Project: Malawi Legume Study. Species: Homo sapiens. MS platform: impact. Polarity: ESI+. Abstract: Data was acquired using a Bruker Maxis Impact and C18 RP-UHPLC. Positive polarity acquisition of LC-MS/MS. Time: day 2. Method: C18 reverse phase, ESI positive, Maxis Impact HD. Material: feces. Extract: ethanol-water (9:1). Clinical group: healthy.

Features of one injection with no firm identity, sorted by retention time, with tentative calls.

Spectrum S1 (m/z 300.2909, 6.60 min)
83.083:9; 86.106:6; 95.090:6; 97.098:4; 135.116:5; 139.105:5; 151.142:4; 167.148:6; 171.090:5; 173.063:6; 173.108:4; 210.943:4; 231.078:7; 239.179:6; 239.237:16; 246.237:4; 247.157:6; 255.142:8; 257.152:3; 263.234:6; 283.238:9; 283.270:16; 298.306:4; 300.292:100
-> Best ion formula, uncertain: C18H38NO2+.

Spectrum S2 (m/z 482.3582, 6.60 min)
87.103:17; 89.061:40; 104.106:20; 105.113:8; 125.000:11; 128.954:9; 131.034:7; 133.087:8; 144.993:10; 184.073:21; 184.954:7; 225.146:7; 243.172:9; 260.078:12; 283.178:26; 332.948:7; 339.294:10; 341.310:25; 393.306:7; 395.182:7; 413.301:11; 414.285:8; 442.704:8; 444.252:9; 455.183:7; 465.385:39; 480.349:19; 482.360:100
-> Composition C24H53NO6P+; not identified further. This scan alone may not settle the call.

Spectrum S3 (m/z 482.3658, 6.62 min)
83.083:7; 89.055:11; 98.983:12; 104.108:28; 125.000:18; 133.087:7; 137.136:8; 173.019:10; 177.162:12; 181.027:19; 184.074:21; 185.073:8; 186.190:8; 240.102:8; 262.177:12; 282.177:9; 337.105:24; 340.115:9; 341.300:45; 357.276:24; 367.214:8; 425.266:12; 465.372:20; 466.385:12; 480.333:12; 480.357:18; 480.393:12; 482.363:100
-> Best ion formula, uncertain: C24H53NO6P+. This scan alone may not settle the call.

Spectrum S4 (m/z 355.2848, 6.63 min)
81.070:3 "C6H9+"; 85.102:4 "C6H13+"; 95.087:3; 109.104:2; 111.082:2 "C7H11O+"; 121.102:2 "C9H13+"; 123.116:4 "C9H15+"; 127.113:2 "C8H15O+"; 135.111:2; 147.119:3; 151.145:2; 163.150:2 "C12H19+"; 165.162:3 "C12H21+"; 176.153:2; 181.158:4 "C12H21O+"; 189.171:3; 205.164:2; 245.229:6 "C18H29+"; 246.251:3; 263.197:4; 263.240:20 "C18H31O+ loss of C3H8O3"; 264.239:6; 272.108:2; 331.309:5; 337.276:11 "C21H37O3+ loss of H2O"; 338.279:4; 353.147:3; 355.283:100 "C21H39O4+ precursor"
-> A weak lead: MG 18:2, C21H38O4, [M+H]+.

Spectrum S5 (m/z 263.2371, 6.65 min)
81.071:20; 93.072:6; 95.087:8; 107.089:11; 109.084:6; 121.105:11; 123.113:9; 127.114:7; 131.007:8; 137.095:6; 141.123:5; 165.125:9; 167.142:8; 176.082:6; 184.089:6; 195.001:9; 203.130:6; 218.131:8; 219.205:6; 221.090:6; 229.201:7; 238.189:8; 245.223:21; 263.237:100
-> Best ion formula, uncertain: C18H31O+.

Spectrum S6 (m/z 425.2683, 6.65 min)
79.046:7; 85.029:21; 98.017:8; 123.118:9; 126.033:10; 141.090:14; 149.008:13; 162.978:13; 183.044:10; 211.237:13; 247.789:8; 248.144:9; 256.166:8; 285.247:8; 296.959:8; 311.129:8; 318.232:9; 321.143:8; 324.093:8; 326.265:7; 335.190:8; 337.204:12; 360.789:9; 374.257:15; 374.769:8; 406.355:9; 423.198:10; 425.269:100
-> Best ion formula, uncertain: C27H37O4+. This scan alone may not settle the call.

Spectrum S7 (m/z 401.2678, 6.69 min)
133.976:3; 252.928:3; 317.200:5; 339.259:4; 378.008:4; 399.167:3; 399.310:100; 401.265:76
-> Composition C23H38NaO4+; not identified further. This ion alone may not settle the call.

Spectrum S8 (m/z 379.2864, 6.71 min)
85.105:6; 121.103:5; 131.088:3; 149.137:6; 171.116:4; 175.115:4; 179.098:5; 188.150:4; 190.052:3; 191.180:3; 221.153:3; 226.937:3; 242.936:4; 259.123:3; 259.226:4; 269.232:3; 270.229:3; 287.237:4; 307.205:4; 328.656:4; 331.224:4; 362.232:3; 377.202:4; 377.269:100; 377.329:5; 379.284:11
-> Composition C23H39O4+; not identified further. This scan alone may not settle the call.

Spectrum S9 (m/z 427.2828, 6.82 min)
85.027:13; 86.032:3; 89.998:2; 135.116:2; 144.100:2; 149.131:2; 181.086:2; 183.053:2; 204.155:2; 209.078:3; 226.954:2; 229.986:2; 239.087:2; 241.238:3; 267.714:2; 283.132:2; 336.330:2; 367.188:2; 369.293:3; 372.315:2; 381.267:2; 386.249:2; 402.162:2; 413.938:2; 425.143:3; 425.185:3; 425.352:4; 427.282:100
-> Best ion formula, uncertain: C25H40NaO4+. This scan alone may not settle the call.

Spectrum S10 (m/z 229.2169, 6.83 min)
81.070:8 "C6H9+"; 82.085:3; 83.049:6 "C5H7O+"; 83.086:4 "C6H11+"; 85.102:33 "C6H13+"; 86.104:4; 89.060:15; 97.100:2 "C7H13+"; 101.062:2; 102.056:2; 103.075:25 "C5H11O2+"; 107.069:3; 107.086:2 "C8H11+"; 117.093:6; 121.084:4; 135.106:6; 145.124:9; 148.089:3; 149.091:3; 151.152:2; 159.134:5; 173.155:6 "C10H21O2+ loss of C4H8"; 177.016:3; 186.972:3; 188.166:3; 192.177:3; 209.195:3; 229.218:100 "C14H29O2+ precursor"
-> Ion C14H29O2+, likely [M+H]+ of C14H28O2; structure open. Likely class: Fatty Acyls. This scan alone may not settle the call.
Chance of each structure for C14H28O2 [M+H]+: Ethyl dodecanoate, CCCCCCCCCCCC(=O)OCC: 7% | Myristic acid, CCCCCCCCCCCCCC(=O)O: 7% | other: 86%

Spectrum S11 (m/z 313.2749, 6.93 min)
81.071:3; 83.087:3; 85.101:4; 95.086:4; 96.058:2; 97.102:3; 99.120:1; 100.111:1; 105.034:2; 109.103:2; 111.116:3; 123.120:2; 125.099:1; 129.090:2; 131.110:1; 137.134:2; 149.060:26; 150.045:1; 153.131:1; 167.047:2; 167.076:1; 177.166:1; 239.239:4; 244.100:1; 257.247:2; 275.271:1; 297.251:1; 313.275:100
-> Composition C19H37O3+; not identified further.

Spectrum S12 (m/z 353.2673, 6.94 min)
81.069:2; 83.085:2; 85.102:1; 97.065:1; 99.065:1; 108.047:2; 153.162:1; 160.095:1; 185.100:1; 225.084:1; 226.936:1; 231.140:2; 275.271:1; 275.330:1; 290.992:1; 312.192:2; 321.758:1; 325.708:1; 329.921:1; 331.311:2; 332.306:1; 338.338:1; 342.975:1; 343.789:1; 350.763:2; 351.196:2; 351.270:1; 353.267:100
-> Best ion formula, uncertain: C21H37O4+. This scan alone may not settle the call.

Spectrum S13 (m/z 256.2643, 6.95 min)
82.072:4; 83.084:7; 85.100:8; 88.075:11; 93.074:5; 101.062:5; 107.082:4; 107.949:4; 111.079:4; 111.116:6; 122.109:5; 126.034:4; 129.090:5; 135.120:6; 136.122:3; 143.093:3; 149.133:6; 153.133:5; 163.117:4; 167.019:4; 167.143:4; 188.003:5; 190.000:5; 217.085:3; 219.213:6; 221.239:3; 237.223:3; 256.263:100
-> Best ion formula, uncertain: C16H34NO+.

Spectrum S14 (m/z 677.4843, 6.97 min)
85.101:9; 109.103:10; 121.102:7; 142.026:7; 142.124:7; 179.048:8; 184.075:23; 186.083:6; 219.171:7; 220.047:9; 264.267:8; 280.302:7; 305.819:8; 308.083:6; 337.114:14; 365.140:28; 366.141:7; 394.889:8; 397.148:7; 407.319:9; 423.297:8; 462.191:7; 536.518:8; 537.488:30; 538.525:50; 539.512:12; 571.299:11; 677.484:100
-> Low-mass fragments fit 121.102 C9H13+, 109.103 C8H13+, 85.101 C6H13+.

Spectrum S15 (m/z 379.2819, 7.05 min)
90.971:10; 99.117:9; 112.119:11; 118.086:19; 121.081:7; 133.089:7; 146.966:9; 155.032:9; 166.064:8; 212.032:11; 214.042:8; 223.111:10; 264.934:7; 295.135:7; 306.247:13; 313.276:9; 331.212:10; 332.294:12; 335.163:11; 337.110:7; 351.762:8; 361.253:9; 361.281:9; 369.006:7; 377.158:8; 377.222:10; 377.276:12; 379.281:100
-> Best ion formula, uncertain: C23H39O4+. This scan alone may not settle the call.

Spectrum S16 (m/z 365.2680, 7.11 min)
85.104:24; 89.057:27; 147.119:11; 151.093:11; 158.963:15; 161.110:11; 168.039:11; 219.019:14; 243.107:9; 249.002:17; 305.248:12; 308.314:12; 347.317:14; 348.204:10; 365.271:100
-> Best ion formula, uncertain: C22H37O4+. This scan alone may not settle the call.

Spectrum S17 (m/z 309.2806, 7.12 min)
81.070:22 "C6H9+"; 83.086:23 "C6H11+"; 85.102:11 "C6H13+"; 95.086:46 "C7H11+"; 97.102:15 "C7H13+"; 107.087:17 "C8H11+"; 109.087:13; 109.101:13 "C8H13+"; 111.108:16; 115.079:16; 119.086:18 "C9H11+"; 121.103:17; 123.115:17 "C9H15+"; 137.098:23 "C9H13O+"; 143.108:16 "C8H15O2+"; 149.135:21; 151.145:15; 161.133:12 "C12H17+"; 163.148:24 "C12H19+"; 165.169:14; 171.146:21; 175.146:31; 225.184:14 "C14H25O2+ loss of C6H12"; 245.227:83 "C18H29+ loss of C2H8O2"; 246.228:17; 263.238:100 "C18H31O+ loss of C2H6O"; 264.242:48; 309.281:56 "C20H37O2+ precursor"
-> A weak lead: FA 18:2 ethyl ester, C20H36O2, [M+H]+.

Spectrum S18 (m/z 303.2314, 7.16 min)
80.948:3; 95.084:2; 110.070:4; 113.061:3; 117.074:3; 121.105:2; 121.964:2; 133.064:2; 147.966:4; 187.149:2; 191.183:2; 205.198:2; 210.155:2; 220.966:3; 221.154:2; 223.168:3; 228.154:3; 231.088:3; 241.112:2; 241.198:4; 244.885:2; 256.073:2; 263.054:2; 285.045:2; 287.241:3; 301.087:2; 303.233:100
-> Best ion formula, uncertain: C20H31O2+. This scan alone may not settle the call.

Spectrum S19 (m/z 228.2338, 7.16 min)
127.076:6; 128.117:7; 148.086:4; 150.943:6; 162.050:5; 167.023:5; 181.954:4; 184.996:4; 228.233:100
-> Composition C14H30NO+; not identified further. This scan alone may not settle the call.
